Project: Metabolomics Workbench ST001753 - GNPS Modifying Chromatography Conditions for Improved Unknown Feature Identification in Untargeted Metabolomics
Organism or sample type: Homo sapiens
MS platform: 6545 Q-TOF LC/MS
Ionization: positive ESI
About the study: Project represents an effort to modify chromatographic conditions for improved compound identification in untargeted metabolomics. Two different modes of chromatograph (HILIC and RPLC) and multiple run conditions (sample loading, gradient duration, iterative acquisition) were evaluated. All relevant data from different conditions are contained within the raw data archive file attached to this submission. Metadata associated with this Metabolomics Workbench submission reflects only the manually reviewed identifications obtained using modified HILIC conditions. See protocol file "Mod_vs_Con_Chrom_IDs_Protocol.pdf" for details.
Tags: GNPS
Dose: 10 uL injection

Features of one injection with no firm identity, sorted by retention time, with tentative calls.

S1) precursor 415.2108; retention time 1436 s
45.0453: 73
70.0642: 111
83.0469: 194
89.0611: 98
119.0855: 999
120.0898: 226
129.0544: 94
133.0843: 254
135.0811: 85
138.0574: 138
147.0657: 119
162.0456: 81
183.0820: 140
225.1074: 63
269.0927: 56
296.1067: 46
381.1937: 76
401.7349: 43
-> Fragments with one fitting formula: 129.0544 C6H9O3+, 119.0855 C9H11+.

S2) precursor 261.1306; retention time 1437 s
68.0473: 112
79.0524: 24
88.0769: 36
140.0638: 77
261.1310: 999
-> The ion is C10H22NaO6+. This ion alone may not settle the call.

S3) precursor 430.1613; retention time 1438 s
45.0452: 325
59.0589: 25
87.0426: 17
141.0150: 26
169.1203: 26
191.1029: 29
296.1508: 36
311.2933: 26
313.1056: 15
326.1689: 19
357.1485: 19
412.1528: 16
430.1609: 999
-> Formula candidates: C16H29N3NaO7S+ 0.14.

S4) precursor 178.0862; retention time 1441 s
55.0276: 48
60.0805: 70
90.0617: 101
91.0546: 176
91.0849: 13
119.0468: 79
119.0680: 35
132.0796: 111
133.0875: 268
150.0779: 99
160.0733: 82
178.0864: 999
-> Ion C10H12NO2+, likely [M+H]+ of C10H11NO2; structure open. Estimated probability 0.80.
Peak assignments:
- 178.0864: C10H12NO2+ (precursor)
- 132.0796: C9H10N+ (loss of CH2O2)
- 91.0546: C7H7+ (loss of C3H5NO2)
Ranked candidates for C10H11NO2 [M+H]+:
- CN1CC23CC1C=CC2=CC(=O)O3 11%
- none of these 89%

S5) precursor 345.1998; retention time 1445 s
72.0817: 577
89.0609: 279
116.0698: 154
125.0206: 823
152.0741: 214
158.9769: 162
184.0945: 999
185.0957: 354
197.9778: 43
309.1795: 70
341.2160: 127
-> Ion formula probably C14H30N2NaO6+. This ion alone may not settle the call. Estimated probability 0.64.
Peak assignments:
- 184.0945: C7H15NNaO3+
- 125.0206: C4H6NaO3+
- 116.0698: C5H10NO2+

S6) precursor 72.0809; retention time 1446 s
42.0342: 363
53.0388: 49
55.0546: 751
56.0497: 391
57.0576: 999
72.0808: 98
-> Ion C4H10N+, likely [M+H]+ of C4H9N; structure open. Estimated probability 0.97.
Peak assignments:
- 72.0808: C4H10N+ (precursor)
- 56.0497: C3H6N+ (loss of CH4)
- 55.0546: C4H7+ (loss of NH3)
- 42.0342: C2H4N+ (loss of C2H6)

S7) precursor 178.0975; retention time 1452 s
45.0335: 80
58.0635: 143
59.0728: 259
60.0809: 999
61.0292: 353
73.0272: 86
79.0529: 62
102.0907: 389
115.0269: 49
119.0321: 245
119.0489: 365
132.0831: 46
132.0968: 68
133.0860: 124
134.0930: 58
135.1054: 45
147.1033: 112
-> Formula candidates: C9H12N3O+ 0.21. Fragments with one fitting formula: 60.0809 C3H10N+, 45.0335 C2H5O+.

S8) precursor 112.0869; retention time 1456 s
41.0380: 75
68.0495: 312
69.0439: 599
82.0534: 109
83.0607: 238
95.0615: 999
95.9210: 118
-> The ion is C5H10N3+. Likely class: Organonitrogen compounds. Estimated probability 1.00.
Peak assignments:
- 83.0607: C4H7N2+ (loss of CH3N)
- 69.0439: C3H5N2+ (loss of C2H5N)
- 68.0495: C4H6N+ (loss of CH4N2)
- 41.0380: C3H5+ (loss of C2H5N3)
